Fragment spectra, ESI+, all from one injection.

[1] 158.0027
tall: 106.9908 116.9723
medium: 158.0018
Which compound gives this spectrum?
Reads as inorganic or metal-containing ion. A better scan would help confirm this. (p = 0.61). RT 5.4 min.

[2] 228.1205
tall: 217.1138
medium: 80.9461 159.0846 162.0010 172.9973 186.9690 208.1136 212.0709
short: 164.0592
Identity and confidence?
Ion formula probably C9H19NNaO4+. Another ion of the same compound would help confirm this. Much of the strong signal is not assigned to this ion. RT 4.9 min.

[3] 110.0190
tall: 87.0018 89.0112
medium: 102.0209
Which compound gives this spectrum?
Probably not a sample metabolite as such: magnesium adduct ion, MgC2H7O2Na+. A better scan would help confirm this. (p = 0.53). RT 5.0 min.

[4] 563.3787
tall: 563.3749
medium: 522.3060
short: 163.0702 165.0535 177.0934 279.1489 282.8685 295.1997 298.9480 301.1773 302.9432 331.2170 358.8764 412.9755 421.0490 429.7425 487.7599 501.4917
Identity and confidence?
Composition C27H56NaO10+; not identified further. Another ion of the same compound would help confirm this. Much of the strong signal is not assigned to this ion. RT 4.7 min.

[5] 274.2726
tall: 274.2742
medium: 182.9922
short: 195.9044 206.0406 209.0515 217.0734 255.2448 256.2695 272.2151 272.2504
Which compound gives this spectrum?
Ion formula probably C16H36NO2+. A better scan would help confirm this. RT 4.7 min.

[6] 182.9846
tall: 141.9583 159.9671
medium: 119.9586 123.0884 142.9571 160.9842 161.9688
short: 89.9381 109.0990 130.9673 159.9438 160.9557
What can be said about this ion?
Reads as inorganic or metal-containing ion. A better scan would help confirm this. (p = 0.74). RT 5.1 min.

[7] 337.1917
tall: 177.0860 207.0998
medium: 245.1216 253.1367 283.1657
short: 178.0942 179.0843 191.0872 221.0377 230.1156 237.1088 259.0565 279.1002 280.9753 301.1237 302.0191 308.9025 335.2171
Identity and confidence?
Ion formula probably C21H25N2O2+. Much of the strong signal is not assigned to this ion. RT 5.2 min.

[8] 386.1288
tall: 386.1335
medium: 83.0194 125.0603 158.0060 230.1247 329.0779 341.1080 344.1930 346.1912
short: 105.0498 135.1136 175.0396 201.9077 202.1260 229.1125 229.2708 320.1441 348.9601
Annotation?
Losses from the precursor: CH3NO to 341.1080. Small ions: 125.0603 C7H9O2+. RT 4.8 min.

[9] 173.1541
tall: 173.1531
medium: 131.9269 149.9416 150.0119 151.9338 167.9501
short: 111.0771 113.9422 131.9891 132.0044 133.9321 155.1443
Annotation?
Ion formula probably C10H21O2+. Much of the strong signal is not assigned to this ion. RT 5.5 min.

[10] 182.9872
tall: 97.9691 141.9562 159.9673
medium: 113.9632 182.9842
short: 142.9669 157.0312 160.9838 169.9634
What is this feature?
Reads as inorganic or metal-containing ion. (p = 0.80). RT 5.0 min.

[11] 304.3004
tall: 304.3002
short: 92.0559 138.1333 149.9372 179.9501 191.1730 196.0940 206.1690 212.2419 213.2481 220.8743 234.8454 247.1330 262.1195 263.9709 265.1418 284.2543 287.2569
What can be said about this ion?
Ion formula probably C21H38N+. RT 5.5 min.

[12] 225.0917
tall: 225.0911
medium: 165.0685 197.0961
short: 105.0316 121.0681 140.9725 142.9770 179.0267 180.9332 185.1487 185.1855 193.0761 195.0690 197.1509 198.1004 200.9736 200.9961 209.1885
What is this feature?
C15H13O2+; most likely C15H12O2 as [M+H]+. No structure assigned. (p = 0.70). RT 5.2 min.
Annotated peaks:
- 197.0961 C14H13O+
- 225.0911 C15H13O2+ precursor
Chance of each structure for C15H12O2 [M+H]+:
- 2-ethenyl-3-[(Z)-prop-1-enyl]naphthalene-1,4-dione, C=CC1=C(C=CC)C(=O)c2ccccc2C1=O 12%
- 3-(3-methylphenyl)-3H-1-benzofuran-2-one, Cc1cccc(C2C(=O)Oc3ccccc32)c1 5%
- 2-(4-ethenyl-3-hydroxyphenyl)benzaldehyde, C=Cc1ccc(-c2ccccc2C=O)cc1O 3%
- not listed 80%

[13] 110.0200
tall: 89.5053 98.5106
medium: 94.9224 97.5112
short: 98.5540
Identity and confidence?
Probably not a sample metabolite as such: magnesium adduct ion, MgC2H7O2Na+. A better scan would help confirm this. (p = 0.79). RT 4.9 min.

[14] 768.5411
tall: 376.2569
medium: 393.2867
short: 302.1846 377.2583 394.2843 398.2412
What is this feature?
Ion formula probably C42H70N7O6+. Another ion of the same compound would help confirm this. (p = 0.62). RT 4.9 min.
Annotated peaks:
- 393.2867 C21H37N4O3+
- 394.2843 C25H36N3O+

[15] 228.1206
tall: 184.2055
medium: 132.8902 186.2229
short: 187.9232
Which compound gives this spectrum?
Ion formula probably C9H19NNaO4+. Another ion of the same compound would help confirm this. Much of the strong signal is not assigned to this ion. RT 5.3 min.

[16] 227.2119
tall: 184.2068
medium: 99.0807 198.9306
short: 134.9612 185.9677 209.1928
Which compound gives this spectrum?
Ion formula probably C13H27N2O+. (p = 0.52). RT 5.3 min.
Annotated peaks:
- 99.0807 C6H11O+
- 184.2068 C12H26N+

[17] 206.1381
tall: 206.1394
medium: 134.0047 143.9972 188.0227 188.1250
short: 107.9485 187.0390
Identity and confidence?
Ion formula probably C9H20NO4+. A better scan would help confirm this. RT 4.6 min.

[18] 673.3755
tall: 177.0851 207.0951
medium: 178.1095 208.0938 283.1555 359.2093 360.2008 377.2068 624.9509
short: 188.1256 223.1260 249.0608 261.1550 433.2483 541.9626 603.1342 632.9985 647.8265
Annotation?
Ion formula probably C42H49N4O4+. Another ion of the same compound would help confirm this. Much of the strong signal is not assigned to this ion. RT 4.8 min.

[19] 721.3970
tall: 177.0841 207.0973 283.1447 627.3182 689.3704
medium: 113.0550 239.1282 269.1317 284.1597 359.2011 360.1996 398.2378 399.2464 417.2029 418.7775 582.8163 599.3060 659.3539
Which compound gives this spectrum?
Ion formula probably C43H53N4O6+. Class: Ibogan-type alkaloids. (p = 0.81). RT 4.9 min.
Annotated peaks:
- 207.0973 C7H15N2O5+
- 269.1317 C21H17+
- 283.1447 C17H19N2O2+
- 284.1597 C13H22N3O4+
- 359.2011 C25H27O2+
- 360.1996 C15H28N4O6+•
- 399.2464 C20H35N2O6+
- 599.3060 C40H41NO4+•
- 689.3704 C42H49N4O5+
Chance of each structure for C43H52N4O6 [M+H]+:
- CCC1CC2CN3CCc4c([nH]c5c(-c6c(OC)ccc7c8c([nH]c67)C6(C(=O)OC)CC7CC(CC)C6N(CC8)C7)c(O)ccc45)C(C(=O)OC)(C2)C13 19%
- COC(=O)C1=C2Nc3ccccc3C23CCN2C(O)C4(CC5CC67CCOC6CCN6CCC(C5N(c5ccccc5OC)C4)C67)C4OCCC4(C1)C23 5%
- not listed 76%

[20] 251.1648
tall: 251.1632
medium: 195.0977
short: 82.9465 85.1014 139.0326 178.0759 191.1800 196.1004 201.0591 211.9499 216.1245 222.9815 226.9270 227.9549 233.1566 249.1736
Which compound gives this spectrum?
Composition C15H23O3+; not identified further. A better scan would help confirm this. RT 5.2 min.

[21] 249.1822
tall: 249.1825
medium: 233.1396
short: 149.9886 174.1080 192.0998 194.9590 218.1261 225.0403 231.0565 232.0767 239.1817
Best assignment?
Ion formula probably C14H26NaO2+. Another ion of the same compound would help confirm this. RT 5.1 min.

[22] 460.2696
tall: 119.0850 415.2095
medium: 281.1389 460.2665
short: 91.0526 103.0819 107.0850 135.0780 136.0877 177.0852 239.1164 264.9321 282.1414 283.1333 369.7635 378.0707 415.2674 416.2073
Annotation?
Ion formula probably C26H38NO6+. (p = 0.59). RT 5.2 min.
Annotated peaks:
- 107.0850 C8H11+
- 119.0850 C9H11+
- 281.1389 C15H21O5+
- 283.1333 C18H19O3+
- 415.2095 C24H31O6+
- 416.2073 C23H30NO6+
- 460.2665 C26H38NO6+ precursor

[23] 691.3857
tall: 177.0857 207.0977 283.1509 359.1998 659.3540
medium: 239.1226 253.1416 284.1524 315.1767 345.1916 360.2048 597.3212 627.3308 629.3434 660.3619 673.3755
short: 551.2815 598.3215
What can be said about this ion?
C42H51N4O5+; most likely C42H50N4O5 as [M+H]+. No structure assigned. A better scan would help confirm this. (p = 0.73). RT 4.8 min.
Annotated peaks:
- 177.0857 C6H13N2O4+
- 207.0977 C7H15N2O5+
- 283.1509 C13H21N3O4+•
- 315.1767 C14H25N3O5+•
- 345.1916 C18H25N4O3+
- 359.1998 C25H27O2+
- 597.3212 C39H41N4O2+
- 598.3215 C40H42N2O3+•
- 627.3308 C40H43N4O3+
- 659.3540 C41H47N4O4+
- 660.3619 C41H48N4O4+•
- 673.3755 C42H49N4O4+
Chance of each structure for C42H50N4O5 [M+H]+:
- CCC12CC3CC4(CN5CCC67C(=C(C(=O)OC)CC8(CCOC48)C56)Nc4ccccc47)CN4c5ccccc5C5(CCN(CC(O)C1O)C25)C34 21%
- not listed 79%

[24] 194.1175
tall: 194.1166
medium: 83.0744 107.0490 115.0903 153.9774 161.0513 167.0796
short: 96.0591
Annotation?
Ion formula probably C11H16NO2+. RT 4.7 min.

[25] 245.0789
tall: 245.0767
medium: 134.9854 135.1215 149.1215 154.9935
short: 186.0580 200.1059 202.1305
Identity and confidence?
Ion formula probably C12H14NaO4+. A better scan would help confirm this. RT 4.6 min.

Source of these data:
Species: Homo sapiens
Mass spectrometer: maXis
Extract: methanol-water (4:1)
Dentition stage: Primary
Method: C18 reverse phase, ESI positive, maXis
Clinical group: healthy, caries free
Material: saliva
Title: Children Saliva
